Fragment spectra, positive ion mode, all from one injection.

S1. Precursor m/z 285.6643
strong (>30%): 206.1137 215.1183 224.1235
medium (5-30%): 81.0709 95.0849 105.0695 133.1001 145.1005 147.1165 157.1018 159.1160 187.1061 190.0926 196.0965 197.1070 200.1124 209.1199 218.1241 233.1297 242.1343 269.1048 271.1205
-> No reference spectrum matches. No formula scored well. Retention 5.4 min.

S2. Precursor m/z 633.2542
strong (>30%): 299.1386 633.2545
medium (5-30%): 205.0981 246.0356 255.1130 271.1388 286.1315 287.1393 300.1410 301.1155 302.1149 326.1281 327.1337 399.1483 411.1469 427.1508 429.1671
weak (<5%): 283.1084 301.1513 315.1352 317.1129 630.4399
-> Tentative composition C33H37N4O9+. Confidence 0.66. Retention 5.8 min.
Annotated peaks: 246.0356: C7H8N3O7+ | 255.1130: C15H15N2O2+ | 286.1315: C19H16N3+ | 287.1393: C16H19N2O3+ | 299.1386: C17H19N2O3+ | 301.1155: C16H17N2O4+ | 317.1129: C16H17N2O5+ | 326.1281: C21H16N3O+ | 327.1337: C18H19N2O4+ | 399.1483: C16H23N4O8+ | 411.1469: C17H23N4O8+ | 429.1671: C27H25O5+ | 633.2545: precursor

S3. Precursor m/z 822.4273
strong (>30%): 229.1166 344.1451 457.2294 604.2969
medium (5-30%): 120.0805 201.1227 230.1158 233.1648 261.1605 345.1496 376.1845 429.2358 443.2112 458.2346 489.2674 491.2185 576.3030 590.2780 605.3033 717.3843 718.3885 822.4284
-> C38H60N7O13+; most likely C38H59N7O13 as [M+H]+. No structure assigned. Confidence 0.76. Retention 4.8 min.
Annotated peaks: 120.0805: C8H10N+ | 201.1227: C9H17N2O3+ | 229.1166: C10H17N2O4+ | 230.1158: C14H16NO2+ | 233.1648: C14H21N2O+ | 261.1605: C15H21N2O2+ | 717.3843: C33H57N4O13+ | 822.4284: precursor

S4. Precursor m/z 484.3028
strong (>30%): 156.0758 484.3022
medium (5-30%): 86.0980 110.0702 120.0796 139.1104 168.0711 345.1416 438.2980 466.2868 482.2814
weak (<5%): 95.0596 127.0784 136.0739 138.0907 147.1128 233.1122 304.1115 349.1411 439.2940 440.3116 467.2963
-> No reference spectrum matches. No formula scored well. Losses from the precursor: CH2O2 to 438.2980. Low-mass fragments fit 95.0596 C5H7N2+. Retention 4.6 min.

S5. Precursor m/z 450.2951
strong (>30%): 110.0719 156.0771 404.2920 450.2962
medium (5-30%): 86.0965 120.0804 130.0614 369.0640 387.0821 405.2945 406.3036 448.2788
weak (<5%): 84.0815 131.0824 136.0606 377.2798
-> C24H40N3O5+; most likely C24H39N3O5 as [M+H]+. No structure assigned. Likely class: Carboxylic acids and derivatives. Confidence 0.78. Retention 4.8 min.
Annotated peaks: 84.0815: C5H10N+ | 86.0965: C5H12N+ | 120.0804: C8H10N+ | 130.0614: C4H8N3O2+ | 136.0606: C4H10NO4+ | 377.2798: C22H37N2O3+ | 404.2920: C23H38N3O3+ | 406.3036: C23H40N3O3+ | 450.2962: precursor

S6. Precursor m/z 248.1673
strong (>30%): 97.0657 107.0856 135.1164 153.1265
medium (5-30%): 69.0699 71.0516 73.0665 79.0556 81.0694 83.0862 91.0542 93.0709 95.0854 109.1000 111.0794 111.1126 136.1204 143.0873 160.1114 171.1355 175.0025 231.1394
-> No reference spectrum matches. Formula candidates: C12H26NO2S+, score 0.66. The first would be C12H25NO2S as [M+H]+. Under C12H26NO2S+: main product ions: 231.1394 C12H23O2S+, 153.1265 C10H17O+, 143.0873 C8H15S+, 135.1164 C10H15+, 111.0794 C7H11O+, 109.1000 C8H13+, 107.0856 C8H11+, 95.0854 C7H11+, 91.0542 C7H7+, 83.0862 C6H11+, 81.0694 C6H9+, 69.0699 C5H9+. Retention 5.0 min.

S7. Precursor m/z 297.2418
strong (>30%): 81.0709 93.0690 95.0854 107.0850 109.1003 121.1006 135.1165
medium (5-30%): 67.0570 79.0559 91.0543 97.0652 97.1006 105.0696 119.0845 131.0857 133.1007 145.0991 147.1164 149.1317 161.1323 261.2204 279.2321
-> Tentative composition C18H33O3+. Confidence 0.80. Retention 6.1 min.
Annotated peaks: 91.0543: C7H7+ | 93.0690: C7H9+ | 95.0854: C7H11+ | 97.0652: C6H9O+ | 97.1006: C7H13+ | 105.0696: C8H9+ | 107.0850: C8H11+ | 109.1003: C8H13+ | 119.0845: C9H11+ | 121.1006: C9H13+ | 131.0857: C10H11+ | 133.1007: C10H13+ | 135.1165: C10H15+ | 147.1164: C11H15+ | 149.1317: C11H17+ | 161.1323: C12H17+ | 261.2204: C18H29O+ | 279.2321: C18H31O2+

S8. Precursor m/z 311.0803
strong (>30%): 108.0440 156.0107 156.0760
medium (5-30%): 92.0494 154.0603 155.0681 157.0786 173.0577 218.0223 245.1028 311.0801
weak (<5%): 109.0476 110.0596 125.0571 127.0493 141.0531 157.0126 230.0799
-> Likely Sulfadimethoxine, COc1cc(NS(=O)(=O)c2ccc(N)cc2)nc(OC)n1 (C12H14N4O4S, [M+H]+). Likely class: Benzene and substituted derivatives. Confidence 0.79. Retention 4.6 min.
Possible structures for C12H14N4O4S [M+H]+ (probability): Sulfadimethoxine, COc1cc(NS(=O)(=O)c2ccc(N)cc2)nc(OC)n1 (0.79) | sulphamoprine, COc1cc(OC)nc(NS(=O)(=O)c2ccc(N)cc2)n1 (0.09) | Sulfadoxine, COc1ncnc(NS(=O)(=O)c2ccc(N)cc2)c1OC (0.05) | not listed (0.07)
Annotated peaks: 92.0494: C6H6N+ | 108.0440: C6H6NO+ | 154.0603: C6H8N3O2+ | 156.0107: C6H6NO2S+ | 156.0760: C6H10N3O2+ | 218.0223: C6H8N3O4S+ | 245.1028: C12H13N4O2+ | 311.0801: precursor

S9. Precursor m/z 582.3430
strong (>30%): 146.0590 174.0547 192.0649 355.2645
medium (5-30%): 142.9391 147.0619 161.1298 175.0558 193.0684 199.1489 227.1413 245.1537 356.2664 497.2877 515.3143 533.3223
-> C34H48NO7+; most likely C34H47NO7 as [M+H]+. No structure assigned. This scan alone may not settle the call. Confidence 0.75. Retention 6.6 min.
Possible structures for C34H47NO7 [M+H]+ (probability): CC(CCC(=O)O)C1CCC2C3C(O)CC4CC(OC(=O)CC5C(=O)Nc6ccccc65)CCC4(C)C3CC(O)C12C (in silico) (0.16) | not listed (0.84)
Annotated peaks: 146.0590: C9H8NO+ | 174.0547: C10H8NO2+ | 192.0649: C10H10NO3+ | 227.1413: C16H19O+ | 245.1537: C16H21O2+ | 497.2877: C30H41O6+

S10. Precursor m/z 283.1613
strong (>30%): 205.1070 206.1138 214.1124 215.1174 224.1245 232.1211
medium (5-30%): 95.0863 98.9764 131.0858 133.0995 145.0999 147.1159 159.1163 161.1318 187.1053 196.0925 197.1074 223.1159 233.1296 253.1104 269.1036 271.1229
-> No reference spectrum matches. No formula scored well. Retention 5.5 min.

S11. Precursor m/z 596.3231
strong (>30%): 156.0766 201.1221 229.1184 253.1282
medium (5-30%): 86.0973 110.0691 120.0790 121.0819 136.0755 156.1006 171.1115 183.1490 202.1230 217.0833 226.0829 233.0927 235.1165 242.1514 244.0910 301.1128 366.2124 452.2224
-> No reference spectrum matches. No formula scored well. Low-mass fragments fit 86.0973 C5H12N+. Commonly read as 86.0973 (leucine or isoleucine immonium), though other structures fit. Retention 4.3 min.

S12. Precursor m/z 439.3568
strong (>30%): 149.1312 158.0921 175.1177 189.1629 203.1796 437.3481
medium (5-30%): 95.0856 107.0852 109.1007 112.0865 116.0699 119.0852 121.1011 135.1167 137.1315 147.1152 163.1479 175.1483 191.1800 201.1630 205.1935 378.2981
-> The ion is C30H47O2+. Confidence 0.98. Retention 6.6 min.
Annotated peaks: 95.0856: C7H11+ | 107.0852: C8H11+ | 109.1007: C8H13+ | 119.0852: C9H11+ | 121.1011: C9H13+ | 135.1167: C10H15+ | 137.1315: C10H17+ | 147.1152: C11H15+ | 149.1312: C11H17+ | 163.1479: C12H19+ | 175.1483: C13H19+ | 189.1629: C14H21+ | 191.1800: C14H23+ | 201.1630: C15H21+ | 203.1796: C15H23+ | 205.1935: C15H25+

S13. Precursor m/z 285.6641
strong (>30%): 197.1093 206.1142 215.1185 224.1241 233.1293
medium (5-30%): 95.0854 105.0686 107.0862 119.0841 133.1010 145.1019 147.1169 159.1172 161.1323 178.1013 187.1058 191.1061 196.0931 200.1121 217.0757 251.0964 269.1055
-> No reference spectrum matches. No formula scored well. Retention 5.5 min.

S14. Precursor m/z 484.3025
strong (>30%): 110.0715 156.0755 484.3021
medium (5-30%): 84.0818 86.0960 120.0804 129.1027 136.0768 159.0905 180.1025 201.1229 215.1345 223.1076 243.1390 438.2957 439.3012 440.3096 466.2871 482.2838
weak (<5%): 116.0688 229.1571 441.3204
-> Tentative composition C24H42N3O7+. This scan alone may not settle the call. Confidence 0.52. Retention 4.4 min.
Annotated peaks: 86.0960: C5H12N+ | 110.0715: C5H8N3+ | 120.0804: C8H10N+ | 129.1027: C6H13N2O+ | 156.0755: C6H10N3O2+ | 159.0905: C10H11N2+ | 201.1229: C9H17N2O3+ | 223.1076: C11H15N2O3+ | 229.1571: C16H21O+ | 438.2957: C23H40N3O5+ | 440.3096: C23H42N3O5+ | 466.2871: C24H40N3O6+ | 484.3021: precursor

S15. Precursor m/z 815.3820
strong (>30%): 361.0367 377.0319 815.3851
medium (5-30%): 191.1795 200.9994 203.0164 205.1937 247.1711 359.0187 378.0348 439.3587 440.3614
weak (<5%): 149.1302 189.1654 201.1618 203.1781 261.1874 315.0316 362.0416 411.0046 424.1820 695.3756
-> Tentatively Betavulgaroside II, CC1(C)CCC2(C(=O)O)CCC3(C)C(=CCC4C5(C)CCC(OC6OC(C(=O)O)C7OC(O)(C(=O)O)C(OCC(=O)O)OC7C6O)C(C)(C)C5CCC43C)C2C1 or a related isomer (C41H60O15, [M+Na]+). Confidence 0.53. Retention 6.7 min.
Possible structures for C41H60O15 [M+Na]+ (probability): Betavulgaroside II, CC1(C)CCC2(C(=O)O)CCC3(C)C(=CCC4C5(C)CCC(OC6OC(C(=O)O)C7OC(O)(C(=O)O)C(OCC(=O)O)OC7C6O)C(C)(C)C5CCC43C)C2C1 (0.53) | not listed (0.47)
Annotated peaks: 191.1795: C14H23+ | 200.9994: C5H6NaO7+ | 203.1781: C15H23+ | 205.1937: C15H25+ | 815.3851: precursor

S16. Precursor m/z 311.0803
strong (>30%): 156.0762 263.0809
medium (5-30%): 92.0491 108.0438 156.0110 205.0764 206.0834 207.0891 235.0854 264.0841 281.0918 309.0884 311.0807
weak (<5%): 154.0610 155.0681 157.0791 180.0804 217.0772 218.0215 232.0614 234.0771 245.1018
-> The ion is C12H15N4O4S+. Retention 4.7 min.

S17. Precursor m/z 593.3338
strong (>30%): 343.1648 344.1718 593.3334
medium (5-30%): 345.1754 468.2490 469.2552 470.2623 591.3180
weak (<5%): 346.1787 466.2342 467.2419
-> C33H45N4O6+; most likely C33H44N4O6 as [M+H]+. No structure assigned. Likely class: Tetrapyrroles and derivatives. Confidence 0.88. Retention 4.8 min.
Possible structures for C33H44N4O6 [M+H]+ (probability): CCC1=C(C)C(=O)NC1CC1=NC(=Cc2[nH]c(CC3NC(=O)C(CC)C3C)c(C)c2CCC(=O)O)C(CCC(=O)O)=C1C (in silico) (0.12) | CCC=C(C)C(Cc1[nH]c(C=C2N=C(CC3NC(=O)C(C)=C3CC)C(C)=C2CCC(=O)O)c(CCC(=O)O)c1C)NC=O (0.04) | not listed (0.84)
Annotated peaks: 343.1648: C19H23N2O4+ | 469.2552: C28H37O6+ | 470.2623: C26H36N3O5+ | 593.3334: precursor

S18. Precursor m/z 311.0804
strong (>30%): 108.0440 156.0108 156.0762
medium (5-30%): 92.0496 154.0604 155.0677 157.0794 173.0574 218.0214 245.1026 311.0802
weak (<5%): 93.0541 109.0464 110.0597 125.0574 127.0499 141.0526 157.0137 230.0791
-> Likely Sulfadimethoxine, COc1cc(NS(=O)(=O)c2ccc(N)cc2)nc(OC)n1 (C12H14N4O4S, [M+H]+). Likely class: Benzene and substituted derivatives. Confidence 0.79. Retention 4.6 min.
Possible structures for C12H14N4O4S [M+H]+ (probability): Sulfadimethoxine, COc1cc(NS(=O)(=O)c2ccc(N)cc2)nc(OC)n1 (0.79) | sulphamoprine, COc1cc(OC)nc(NS(=O)(=O)c2ccc(N)cc2)n1 (0.09) | Sulfadoxine, COc1ncnc(NS(=O)(=O)c2ccc(N)cc2)c1OC (0.05) | not listed (0.07)
Annotated peaks: 92.0496: C6H6N+ | 108.0440: C6H6NO+ | 154.0604: C6H8N3O2+ | 156.0108: C6H6NO2S+ | 156.0762: C6H10N3O2+ | 218.0214: C6H8N3O4S+ | 245.1026: C12H13N4O2+ | 311.0802: precursor

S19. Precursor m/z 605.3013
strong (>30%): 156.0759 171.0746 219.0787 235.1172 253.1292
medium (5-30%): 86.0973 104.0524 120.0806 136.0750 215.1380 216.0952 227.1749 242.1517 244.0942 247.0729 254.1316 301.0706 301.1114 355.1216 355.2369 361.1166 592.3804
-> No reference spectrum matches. No formula scored well. Low-mass fragments fit 120.0806 C8H10N+. Retention 4.3 min.

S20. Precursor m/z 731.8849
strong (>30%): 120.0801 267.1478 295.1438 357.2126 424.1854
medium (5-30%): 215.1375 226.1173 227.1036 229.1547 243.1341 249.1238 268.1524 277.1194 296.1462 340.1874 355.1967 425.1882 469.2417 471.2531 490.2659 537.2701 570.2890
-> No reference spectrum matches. No formula scored well. Low-mass fragments fit 120.0801 C8H10N+. Commonly read as 120.0801 (phenylalanine immonium), though other structures fit. Retention 4.3 min.

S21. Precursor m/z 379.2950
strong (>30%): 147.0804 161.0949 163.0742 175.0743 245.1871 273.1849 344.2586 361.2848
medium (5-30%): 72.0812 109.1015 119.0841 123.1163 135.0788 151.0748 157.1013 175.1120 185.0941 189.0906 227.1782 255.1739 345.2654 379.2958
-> C22H39N2O3+; most likely C22H38N2O3 as [M+H]+. No structure assigned. Confidence 0.76. Retention 5.4 min.
Annotated peaks: 72.0812: C4H10N+ | 109.1015: C8H13+ | 119.0841: C9H11+ | 123.1163: C9H15+ | 135.0788: C9H11O+ | 147.0804: C10H11O+ | 151.0748: C9H11O2+ | 157.1013: C12H13+ | 161.0949: C11H13O+ | 163.0742: C10H11O2+ | 175.0743: C11H11O2+ | 175.1120: C12H15O+ | 185.0941: C13H13O+ | 189.0906: C12H13O2+ | 344.2586: C22H34NO2+ | 345.2654: C22H35NO2+• | 361.2848: C22H37N2O2+ | 379.2958: precursor

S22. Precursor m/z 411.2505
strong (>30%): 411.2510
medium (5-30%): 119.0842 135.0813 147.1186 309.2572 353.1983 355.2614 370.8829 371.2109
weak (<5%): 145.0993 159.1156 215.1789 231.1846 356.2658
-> Tentative composition C24H36NaO4+. This scan alone may not settle the call. Retention 6.3 min.

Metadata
Species: Mus musculus
Instrument: maXis
Preparation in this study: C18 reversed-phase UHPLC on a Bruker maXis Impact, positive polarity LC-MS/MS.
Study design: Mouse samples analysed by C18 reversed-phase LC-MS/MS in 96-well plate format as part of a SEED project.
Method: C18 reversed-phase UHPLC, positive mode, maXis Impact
Data set: SEED - select analysis files
Tags: SEED
Repository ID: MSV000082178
